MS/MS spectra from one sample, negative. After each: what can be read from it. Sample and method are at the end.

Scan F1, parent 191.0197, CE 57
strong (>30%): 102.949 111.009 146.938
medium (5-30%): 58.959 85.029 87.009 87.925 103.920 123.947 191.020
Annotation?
The ion is C6H7O7-. Much of the strong signal is not assigned to this ion. The spectrum may be mixed. RT = 12.0 min

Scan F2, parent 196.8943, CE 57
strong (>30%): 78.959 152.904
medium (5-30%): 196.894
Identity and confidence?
Reads as inorganic or metal-containing ion. This scan alone may not settle the call. RT = 12.0 min

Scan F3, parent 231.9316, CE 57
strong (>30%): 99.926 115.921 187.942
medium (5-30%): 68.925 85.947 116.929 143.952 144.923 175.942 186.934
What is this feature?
Reads as inorganic or metal-containing ion. RT = 12.0 min

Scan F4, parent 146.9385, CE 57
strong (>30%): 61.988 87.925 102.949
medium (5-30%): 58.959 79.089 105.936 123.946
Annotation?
Reads as inorganic or metal-containing ion. RT = 12.0 min

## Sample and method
Sample origin: Homo sapiens; Rickettsia parkeri
MS platform: Thermo Q Exactive HF hybrid Orbitrap
Sample: treatment: Rickettsia parkeri infection; strain: A549; material: A549 cells; time: 4 days; genotype: Rickettsia parkeri & human
Title: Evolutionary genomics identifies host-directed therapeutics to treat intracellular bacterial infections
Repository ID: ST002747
